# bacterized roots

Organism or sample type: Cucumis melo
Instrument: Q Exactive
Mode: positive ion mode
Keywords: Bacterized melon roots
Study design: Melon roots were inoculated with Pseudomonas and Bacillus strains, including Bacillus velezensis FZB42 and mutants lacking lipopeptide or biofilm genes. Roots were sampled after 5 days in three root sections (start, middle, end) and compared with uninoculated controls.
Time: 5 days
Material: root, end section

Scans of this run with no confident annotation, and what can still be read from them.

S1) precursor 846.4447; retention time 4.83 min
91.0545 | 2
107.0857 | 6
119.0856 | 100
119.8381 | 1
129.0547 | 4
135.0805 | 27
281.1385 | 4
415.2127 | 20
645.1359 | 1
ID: Low-mass fragments fit 135.0805 C9H11O+, 119.0856 C9H11+, 107.0857 C8H11+.

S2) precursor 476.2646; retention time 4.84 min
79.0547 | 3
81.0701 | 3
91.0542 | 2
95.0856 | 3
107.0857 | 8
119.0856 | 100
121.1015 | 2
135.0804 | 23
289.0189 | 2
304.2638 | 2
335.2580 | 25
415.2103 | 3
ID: Tentative formulas, best first: C26H38NO7+ 0.83. Assuming C26H38NO7+: fragments: 335.2580 C21H35O3+, 135.0804 C9H11O+, 119.0856 C9H11+, 107.0857 C8H11+.

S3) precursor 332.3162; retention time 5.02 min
82.9018 | 1
85.1013 | 7 "C6H13+"
86.0605 | 2 "C4H8NO+"
88.0758 | 13 "C4H10NO+"
118.0861 | 4 "C5H12NO2+"
122.0812 | 26 "C4H12NO3+"
140.1642 | 1
149.0597 | 11
284.2949 | 11 "C18H38NO+ loss of CH4O2"
314.3035 | 2
332.3160 | 100 "C19H42NO3+ (precursor)"
ID: Likely formula C19H41NO3 ([M+H]+, ion C19H42NO3+). (p = 0.78).
Structure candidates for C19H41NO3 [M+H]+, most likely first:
  CCCCCCCCCCCCCCC[N+]([O-])(CCO)CCO (in silico) (19%)
  none of these (81%)

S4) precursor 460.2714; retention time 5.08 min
83.9769 | 1
87.8918 | 1
97.0276 | 1
107.0856 | 6 "C8H11+"
111.0437 | 2
119.0856 | 100 "C9H11+"
133.0647 | 10 "C9H9O+"
135.0807 | 20 "C9H11O+"
230.0096 | 2
281.1380 | 6 "C15H21O5+"
ID: Tentative composition C26H38NO6+. A better scan would help confirm this. (p = 0.77)

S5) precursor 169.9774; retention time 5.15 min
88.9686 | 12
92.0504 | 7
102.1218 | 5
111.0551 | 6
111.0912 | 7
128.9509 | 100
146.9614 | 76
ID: Reads as inorganic or metal-containing ion. (p = 0.80)

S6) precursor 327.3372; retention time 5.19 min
81.0701 | 2
85.1013 | 2
95.0157 | 2
95.0857 | 5 "C7H11+"
98.9842 | 3
105.0698 | 2
109.1008 | 1
113.0359 | 1
153.0699 | 2
233.0362 | 7
239.2369 | 3
256.2628 | 2
310.3100 | 100 "C20H40NO+ loss of NH3"
327.3372 | 65 "C20H43N2O+ (precursor)"
ID: Likely formula C20H42N2O ([M+H]+, ion C20H43N2O+). (p = 0.96).
Structure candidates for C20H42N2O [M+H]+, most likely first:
  palmitoylputrescine, CCCCCCCCCCCCCCCC(=O)NCCCCN (30%)
  N-(2-aminoethyl)octadecanamide, CCCCCCCCCCCCCCCCCC(=O)NCCN (4%)
  none of these (66%)

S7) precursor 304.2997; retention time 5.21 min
91.0543 | 45 "C7H7+"
212.2373 | 26 "C14H30N+ loss of C7H8"
304.2995 | 100 "C21H38N+ (precursor)"
ID: Benzododecinium, CCCCCCCCCCCC[N+](C)(C)Cc1ccccc1 or a close isomer (C21H38N, [M]+). Likely class: Benzene and substituted derivatives. (p = 0.97).
Structure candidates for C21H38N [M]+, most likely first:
  Benzododecinium, CCCCCCCCCCCC[N+](C)(C)Cc1ccccc1 (97%)
  none of these (3%)

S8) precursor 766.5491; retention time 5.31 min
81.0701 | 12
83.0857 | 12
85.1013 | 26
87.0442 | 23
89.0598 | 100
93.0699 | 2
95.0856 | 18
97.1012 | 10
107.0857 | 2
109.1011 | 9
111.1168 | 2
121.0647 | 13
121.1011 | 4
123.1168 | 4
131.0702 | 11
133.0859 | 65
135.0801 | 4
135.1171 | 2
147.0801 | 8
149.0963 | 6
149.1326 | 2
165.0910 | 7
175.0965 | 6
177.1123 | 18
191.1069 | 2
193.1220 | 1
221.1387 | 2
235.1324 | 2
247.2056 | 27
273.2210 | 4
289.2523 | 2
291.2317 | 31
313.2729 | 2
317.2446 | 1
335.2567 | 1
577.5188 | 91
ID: Low-mass fragments fit 149.0963 C10H13O+, 133.0859 C6H13O3+, 131.0702 C6H11O3+, 121.0647 C8H9O+, 109.1011 C8H13+, 97.1012 C7H13+, 95.0856 C7H11+, 89.0598 C4H9O2+, 87.0442 C4H7O2+, 85.1013 C6H13+, 83.0857 C6H11+, 81.0701 C6H9+. Commonly read as 133.0859 (polyethylene glycol unit), 89.0598 (polyethylene glycol unit), though other structures fit.

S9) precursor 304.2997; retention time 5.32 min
91.0543 | 47 "C7H7+"
212.2374 | 26 "C14H30N+ loss of C7H8"
304.2998 | 100 "C21H38N+ (precursor)"
ID: Benzododecinium, CCCCCCCCCCCC[N+](C)(C)Cc1ccccc1 or a close isomer (C21H38N, [M]+). Likely class: Benzene and substituted derivatives. (p = 0.97).
Structure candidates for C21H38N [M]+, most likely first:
  Benzododecinium, CCCCCCCCCCCC[N+](C)(C)Cc1ccccc1 (97%)
  none of these (3%)

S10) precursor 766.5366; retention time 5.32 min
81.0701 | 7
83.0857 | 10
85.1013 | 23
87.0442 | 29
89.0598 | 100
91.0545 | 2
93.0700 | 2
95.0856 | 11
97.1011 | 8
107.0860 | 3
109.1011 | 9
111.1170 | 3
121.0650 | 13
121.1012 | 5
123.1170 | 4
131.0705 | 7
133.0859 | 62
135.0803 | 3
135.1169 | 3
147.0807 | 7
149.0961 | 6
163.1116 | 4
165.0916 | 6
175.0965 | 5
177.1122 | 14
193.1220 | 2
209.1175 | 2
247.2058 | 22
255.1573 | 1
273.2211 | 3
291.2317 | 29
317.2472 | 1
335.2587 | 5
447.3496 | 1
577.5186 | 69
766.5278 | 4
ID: Low-mass fragments fit 165.0916 C10H13O2+, 149.0961 C10H13O+, 133.0859 C6H13O3+, 131.0705 C6H11O3+, 121.1012 C9H13+, 121.0650 C8H9O+, 109.1011 C8H13+, 97.1011 C7H13+, 95.0856 C7H11+, 89.0598 C4H9O2+, 87.0442 C4H7O2+, 85.1013 C6H13+, 83.0857 C6H11+, 81.0701 C6H9+. Commonly read as 133.0859 (polyethylene glycol unit), 89.0598 (polyethylene glycol unit), though other structures fit.

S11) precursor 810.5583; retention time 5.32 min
85.1013 | 19 "C6H13+"
86.0963 | 2
87.0442 | 29 "C4H7O2+"
89.0598 | 100 "C4H9O2+"
117.0914 | 2
121.0652 | 11 "C8H9O+"
131.0705 | 11 "C6H11O3+"
133.0859 | 66 "C6H13O3+"
135.0803 | 3
147.0805 | 13 "C10H11O+"
149.0963 | 4 "C10H13O+"
163.1123 | 4
164.1268 | 2
165.0912 | 3
175.0967 | 3
177.1119 | 17 "C8H17O4+"
184.0734 | 9
193.1222 | 2
221.1387 | 2
247.2051 | 21 "C17H27O+"
247.2263 | 2
273.2202 | 3
291.2320 | 26 "C19H31O2+"
335.2567 | 3
ID: Tentatively CCCCCCCCCc1ccc(OCCOCCOCCOCCOCCOCCOCCOCCOCCOCCOCCOCCOCCO)cc1 or a related isomer (C41H76O14, [M+NH4]+). (p = 0.52).
Structure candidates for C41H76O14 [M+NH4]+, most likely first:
  CCCCCCCCCc1ccc(OCCOCCOCCOCCOCCOCCOCCOCCOCCOCCOCCOCCOCCO)cc1 (23%)
  CCCCCCC(C)(C)c1ccc(OCCOCCOCCOCCOCCOCCOCCOCCOCCOCCOCCOCCOCCO)cc1 (5%)
  CCC(C)CCC(CC)c1ccc(OCCOCCOCCOCCOCCOCCOCCOCCOCCOCCOCCOCCOCCO)cc1 (5%)
  CCCCCC(C)(CC)c1ccc(OCCOCCOCCOCCOCCOCCOCCOCCOCCOCCOCCOCCOCCO)cc1 (3%)
  none of these (64%)

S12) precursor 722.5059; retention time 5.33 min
83.0856 | 3
85.1013 | 20 "C6H13+"
87.0442 | 27 "C4H7O2+"
89.0598 | 100 "C4H9O2+"
91.0542 | 3
93.0701 | 1
107.0496 | 1
117.0911 | 1
119.0491 | 1
119.0856 | 1
121.0648 | 16 "C8H9O+"
123.0806 | 1
131.0704 | 9 "C6H11O3+"
133.0860 | 61 "C6H13O3+"
135.0805 | 4
147.0803 | 10 "C10H11O+"
149.0961 | 6 "C10H13O+"
163.1119 | 5 "C11H15O+"
165.0912 | 8 "C10H13O2+"
167.1065 | 1
175.0964 | 5 "C8H15O4+"
177.1124 | 16 "C8H17O4+"
191.1070 | 4
193.1225 | 3
209.1179 | 3
221.1385 | 2
235.1330 | 2
247.2057 | 24 "C17H27O+"
273.2209 | 3
289.2525 | 1
291.2317 | 28 "C19H31O2+"
317.2468 | 1
335.2580 | 6 "C21H35O3+"
550.4903 | 6
705.4800 | 4 "C37H69O12+ loss of NH3"
722.5043 | 4 "C37H72NO12+ (precursor)"
ID: Tentatively CCCCCCCCCc1ccc(OCCOCCOCCOCCOCCOCCOCCOCCOCCOCCOCCO)cc1 or a related isomer (C37H68O12, [M+NH4]+). Likely class: Phenol ethers. (p = 0.52).
Structure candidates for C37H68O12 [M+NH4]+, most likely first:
  CCCCCCCCCc1ccc(OCCOCCOCCOCCOCCOCCOCCOCCOCCOCCOCCO)cc1 (37%)
  CCCCCCC(C)(C)c1ccc(OCCOCCOCCOCCOCCOCCOCCOCCOCCOCCOCCO)cc1 (11%)
  CCC(C)CCC(CC)c1ccc(OCCOCCOCCOCCOCCOCCOCCOCCOCCOCCOCCO)cc1 (6%)
  none of these (46%)

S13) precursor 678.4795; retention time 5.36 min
81.0701 | 2
83.0855 | 3
85.1013 | 24 "C6H13+"
87.0441 | 24 "C4H7O2+"
89.0598 | 100 "C4H9O2+"
91.0540 | 2
91.9150 | 2
95.0856 | 3
97.1008 | 2
107.0708 | 3
109.1015 | 2
121.0649 | 18 "C8H9O+"
121.1013 | 2
131.0702 | 10 "C6H11O3+"
133.0860 | 72 "C6H13O3+"
135.0808 | 2
147.0805 | 14 "C10H11O+"
149.0962 | 9 "C10H13O+"
163.1116 | 4
165.0911 | 14 "C10H13O2+"
175.0965 | 3
177.1120 | 18 "C8H17O4+"
184.0726 | 3
221.1379 | 2
235.1336 | 2
247.2055 | 28 "C17H27O+"
273.2230 | 3
291.2310 | 31 "C19H31O2+"
335.2581 | 8 "C21H35O3+"
362.1266 | 2
480.1821 | 2
549.4876 | 22
661.4496 | 3
678.4745 | 3 "C35H68NO11+ (precursor)"
ID: Tentatively CCCCCCCCCc1ccc(OCCOCCOCCOCCOCCOCCOCCOCCOCCOCCO)cc1 or a related isomer (C35H64O11, [M+NH4]+). (p = 0.52).
Structure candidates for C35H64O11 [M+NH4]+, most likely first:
  CCCCCCCCCc1ccc(OCCOCCOCCOCCOCCOCCOCCOCCOCCOCCO)cc1 (18%)
  CCCCCCC(C)(C)c1ccc(OCCOCCOCCOCCOCCOCCOCCOCCOCCOCCO)cc1 (14%)
  CC(C)CC(C)CC(C)c1ccc(OCCOCCOCCOCCOCCOCCOCCOCCOCCOCCO)cc1 (6%)
  none of these (62%)

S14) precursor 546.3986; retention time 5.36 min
85.1013 | 24 "C6H13+"
87.0441 | 11 "C4H7O2+"
89.0598 | 100
91.0542 | 3
93.0699 | 4 "C7H9+"
107.0702 | 3
119.0493 | 1
119.0856 | 2
121.0648 | 42 "C8H9O+"
131.0705 | 3
133.0859 | 74
135.0802 | 4
147.0805 | 12 "C10H11O+"
149.0964 | 5 "C10H13O+"
163.1118 | 3
165.0910 | 25 "C10H13O2+"
167.1066 | 1
177.1123 | 19
191.1072 | 3
209.1174 | 13 "C12H17O3+"
211.1327 | 3
221.1379 | 2
235.1328 | 1
247.2056 | 30 "C17H27O+"
273.2219 | 2
289.2524 | 1
291.2316 | 38 "C19H31O2+"
315.1796 | 4 "C16H27O6+"
335.2569 | 8
359.2067 | 3
403.2329 | 18 "C20H35O8+"
529.3729 | 16 "C29H53O8+ loss of NH3"
546.3954 | 2 "C29H56NO8+ (precursor)"
ID: Tentatively CCCCCCCCCc1ccc(OCCOCCOCCOCCOCCOCCOCCO)cc1 or a related isomer (C29H52O8, [M+NH4]+). (p = 0.52).
Structure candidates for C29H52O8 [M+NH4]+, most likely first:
  CCCCCCCCCc1ccc(OCCOCCOCCOCCOCCOCCOCCO)cc1 (22%)
  CCCCCCC(C)(C)c1ccc(OCCOCCOCCOCCOCCOCCOCCO)cc1 (18%)
  none of these (60%)

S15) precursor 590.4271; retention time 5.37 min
85.1012 | 19 "C6H13+"
87.0442 | 14 "C4H7O2+"
89.0598 | 100
91.0542 | 2
93.0701 | 4
107.0702 | 2
121.0648 | 28 "C8H9O+"
131.0701 | 5 "C6H11O3+"
133.0859 | 62
135.0805 | 5 "C9H11O+"
147.0805 | 12 "C10H11O+"
149.0964 | 7 "C10H13O+"
163.1122 | 2
165.0911 | 18 "C10H13O2+"
167.1068 | 2
175.0972 | 1
177.1124 | 19
191.1066 | 2
193.1228 | 2
195.1249 | 1
209.1174 | 8 "C12H17O3+"
211.1323 | 1
221.1385 | 3
235.1339 | 1
247.2056 | 23 "C17H27O+"
273.2207 | 3
283.1764 | 1
289.2527 | 1
291.2319 | 40 "C19H31O2+"
317.2437 | 1
335.2574 | 6
359.2078 | 1
447.2591 | 7 "C22H39O9+"
447.3486 | 1
573.4021 | 11 "C31H57O9+ loss of NH3"
590.4242 | 1 "C31H60NO9+ (precursor)"
ID: Tentatively CCCCCCCCCc1ccc(OCCOCCOCCOCCOCCOCCOCCOCCO)cc1 or a related isomer (C31H56O9, [M+NH4]+). (p = 0.52).
Structure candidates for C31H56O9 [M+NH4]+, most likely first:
  CCCCCCCCCc1ccc(OCCOCCOCCOCCOCCOCCOCCOCCO)cc1 (30%)
  CCCCCCC(C)(C)c1ccc(OCCOCCOCCOCCOCCOCCOCCOCCO)cc1 (20%)
  none of these (50%)
